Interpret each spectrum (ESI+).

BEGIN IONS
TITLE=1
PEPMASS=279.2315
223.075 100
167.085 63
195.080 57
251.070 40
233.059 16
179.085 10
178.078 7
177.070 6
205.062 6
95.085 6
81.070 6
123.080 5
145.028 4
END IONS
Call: Ion formula C18H31O2+; adduct and structure open. A better scan would help confirm this. Some main peaks are unassigned, so the spectrum may be mixed. RT = 6.3 min

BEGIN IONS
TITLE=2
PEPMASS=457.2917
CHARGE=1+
98.984 100 H4O4P+
173.021 53 C3H10O6P+
75.044 38 C3H7O2+
71.086 26 C5H11+
57.070 26 C4H9+
85.101 20 C6H13+
57.034 9 C3H5O+
97.101 6 C7H13+
457.290 4 C21H46O8P+ precursor
END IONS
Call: Likely the lipid LPG O-15:0 (C21H45O8P, [M+H]+). RT = 5.9 min

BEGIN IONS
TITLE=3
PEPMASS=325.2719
307.226 100
165.127 67 C11H17O+
289.216 58
71.086 27 C5H11+
99.080 24 C6H11O+
261.221 21 C18H29O+
81.070 21 C6H9+
95.085 18 C7H11+
69.070 17 C5H9+
109.065 16 C7H9O+
181.159 15 C12H21O+
93.070 14 C7H9+
107.085 13 C8H11+
105.070 11 C8H9+
119.085 10 C9H11+
121.101 9 C9H13+
109.101 9 C8H13+
325.273 9 C20H37O3+ precursor
55.055 9 C4H7+
251.164 9
83.086 8 C6H11+
67.055 8 C5H7+
133.101 7 C10H13+
139.112 7 C9H15O+
279.232 7 C18H31O2+
147.116 7 C11H15+
177.128 6 C12H17O+
191.143 6
END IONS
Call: Tentative composition C20H37O3+. RT = 6.2 min

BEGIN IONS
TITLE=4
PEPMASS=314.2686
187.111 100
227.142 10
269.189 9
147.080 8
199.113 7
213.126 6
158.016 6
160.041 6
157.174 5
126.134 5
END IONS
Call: Tentative composition C18H36NO3+. Some main peaks are unassigned, so the spectrum may be mixed. RT = 6.1 min

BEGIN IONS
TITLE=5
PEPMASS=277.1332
277.133 100 C18H17N2O+ precursor
160.075 9 C10H10NO+
170.059 7 C11H8NO+
121.101 7
133.100 7 C10H13+
79.054 5 C6H7+
93.070 5 C7H9+
249.136 5
81.070 5 C6H9+
109.101 5
107.085 4 C8H11+
89.060 4
119.926 3
67.983 3
63.933 3
END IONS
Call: Tentative composition C18H17N2O+. RT = 5.9 min

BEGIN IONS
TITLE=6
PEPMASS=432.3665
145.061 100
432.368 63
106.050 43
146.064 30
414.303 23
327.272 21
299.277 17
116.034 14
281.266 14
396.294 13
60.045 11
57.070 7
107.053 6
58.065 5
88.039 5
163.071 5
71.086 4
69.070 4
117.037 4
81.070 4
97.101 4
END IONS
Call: By mass alone: 145.061 C5H9N2O3+, 116.034 C4H6NO3+, 106.050 C3H8NO3+, 60.045 C2H6NO+, 58.065 C3H8N+, 57.070 C4H9+. No formula scored well. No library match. RT = 6.3 min

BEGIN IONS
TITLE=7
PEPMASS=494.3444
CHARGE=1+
407.276 100 C22H40NaO5+
494.346 31 C26H49NNaO6+ precursor
391.282 20 C22H40NaO4+
150.828 7
362.814 7
179.813 6
268.030 6
101.109 5
70.903 5
END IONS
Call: Tentative composition C26H49NNaO6+. A better scan would help confirm this. RT = 6.2 min

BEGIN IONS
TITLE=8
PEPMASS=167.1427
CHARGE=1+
84.960 100
67.054 100 C5H7+
107.085 86 C8H11+
81.070 76 C6H9+
93.070 54 C7H9+
167.143 44 C11H19O+ precursor
83.049 40 C5H7O+
79.054 39 C6H7+
121.101 31 C9H13+
149.132 27 C11H17+
97.065 23 C6H9O+
102.970 20
83.086 18 C6H11+
55.055 18 C4H7+
95.085 17 C7H11+
85.065 17 C5H9O+
55.018 14 C3H3O+
69.070 13 C5H9+
149.096 12
131.085 10
120.981 10
99.080 7 C6H11O+
109.101 6 C8H13+
71.049 6 C4H7O+
95.049 6 C6H7O+
97.101 6 C7H13+
143.996 6
57.070 5 C4H9+
END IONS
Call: Ion formula C11H19O+; adduct and structure open. RT = 6.1 min

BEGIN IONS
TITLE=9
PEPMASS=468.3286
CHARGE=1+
381.261 100 C20H38NaO5+
468.332 37 C24H47NNaO6+ precursor
365.266 19 C20H38NaO4+
104.107 11 C5H14NO+
98.984 6
END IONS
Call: Tentative composition C24H47NNaO6+. A better scan would help confirm this. RT = 6.1 min

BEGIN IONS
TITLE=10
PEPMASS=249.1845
249.185 100 C16H25O2+ precursor
193.122 73 C12H17O2+
57.070 19 C4H9+
137.059 11 C8H9O2+
END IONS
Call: Likely 3',5'-Bis(tert-butyl)-4'-hydroxyacetophenone, CC(=O)c1cc(C(C)(C)C)c(O)c(C(C)(C)C)c1 (C16H24O2, [M+H]+). RT = 6.4 min.
Chance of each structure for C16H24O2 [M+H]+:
- 3',5'-Bis(tert-butyl)-4'-hydroxyacetophenone, CC(=O)c1cc(C(C)(C)C)c(O)c(C(C)(C)C)c1, p=0.76
- 1-(3,5-ditert-butyl-2-hydroxyphenyl)ethanone, CC(=O)c1cc(C(C)(C)C)cc(C(C)(C)C)c1O, p=0.03
- 7-tert-butyl-2,2,8-trimethyl-3,4-dihydrochromen-6-ol, Cc1c2c(cc(O)c1C(C)(C)C)CCC(C)(C)O2, p=0.03
- none of these, p=0.18

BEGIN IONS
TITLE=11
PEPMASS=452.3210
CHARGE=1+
163.133 100 C8H19O3+
89.060 76 C4H9O2+
155.070 74 C8H11O3+
145.122 68 C8H17O2+
317.196 38
217.107 30 C10H17O5+
107.070 20 C4H11O3+
255.159 19
57.070 17 C4H9+
157.086 14 C8H13O3+
111.044 12 C6H7O2+
173.081 12 C8H13O4+
101.096 12 C6H13O+
261.132 10
273.169 7
55.055 6 C4H7+
END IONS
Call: Likely Bis[2-(2-butoxyethoxy)ethyl] hexandioate, CCCCOCCOCCOC(=O)CCCCC(=O)OCCOCCOCCCC (C22H42O8, [M+NH4]+). RT = 6.4 min.
Chance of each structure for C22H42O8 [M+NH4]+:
- Bis[2-(2-butoxyethoxy)ethyl] hexandioate, CCCCOCCOCCOC(=O)CCCCC(=O)OCCOCCOCCCC, p=0.71
- bis[2-[2-(2-methylpropoxy)ethoxy]ethyl] hexanedioate, CC(C)COCCOCCOC(=O)CCCCC(=O)OCCOCCOCC(C)C, p=0.07
- bis[2-(2-butoxyethoxy)ethyl] 3-methylpentanedioate, CCCCOCCOCCOC(=O)CC(C)CC(=O)OCCOCCOCCCC, p=0.03
- none of these, p=0.19

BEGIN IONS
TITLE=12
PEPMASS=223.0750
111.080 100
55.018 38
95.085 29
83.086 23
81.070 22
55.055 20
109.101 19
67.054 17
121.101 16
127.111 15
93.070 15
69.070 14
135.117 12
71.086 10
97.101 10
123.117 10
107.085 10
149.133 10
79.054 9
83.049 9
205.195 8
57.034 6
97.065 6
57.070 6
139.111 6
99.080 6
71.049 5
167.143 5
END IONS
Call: Ion formula C15H11O2+; adduct and structure open. RT = 6.3 min

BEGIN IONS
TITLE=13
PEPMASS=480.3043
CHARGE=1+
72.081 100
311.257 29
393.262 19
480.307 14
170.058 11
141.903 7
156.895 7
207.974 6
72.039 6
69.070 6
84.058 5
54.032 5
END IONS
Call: By mass alone: 72.081 C4H10N+, 69.070 C5H9+. No formula scored well. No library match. RT = 5.9 min

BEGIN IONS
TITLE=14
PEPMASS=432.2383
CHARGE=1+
178.014 100
414.227 21 C19H37NNaO5S+
432.239 20 C19H39NNaO6S+ precursor
160.004 16
420.237 6
346.366 5
86.005 5 C3H4NS+
257.963 5
285.743 5
END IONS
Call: C19H39NNaO6S+; most likely C19H39NO6S as [M+Na]+. No structure assigned. RT = 6.0 min

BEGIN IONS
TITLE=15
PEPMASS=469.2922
98.984 100 H4O4P+
382.263 51
173.021 49 C3H10O6P+
97.101 12 C7H13+
95.086 12 C7H11+
381.259 12
83.086 11 C6H11+
75.044 10 C3H7O2+
69.070 10 C5H9+
366.271 10
81.070 8 C6H9+
155.010 7 C3H8O5P+
67.055 7 C5H7+
57.070 6 C4H9+
108.031 6
62.946 5
END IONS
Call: Tentatively the lipid LPG O-16:1 (C22H45O8P, [M+H]+). RT = 6.0 min

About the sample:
Source given for the study: environmental samples
MS platform: Q Exactive
Study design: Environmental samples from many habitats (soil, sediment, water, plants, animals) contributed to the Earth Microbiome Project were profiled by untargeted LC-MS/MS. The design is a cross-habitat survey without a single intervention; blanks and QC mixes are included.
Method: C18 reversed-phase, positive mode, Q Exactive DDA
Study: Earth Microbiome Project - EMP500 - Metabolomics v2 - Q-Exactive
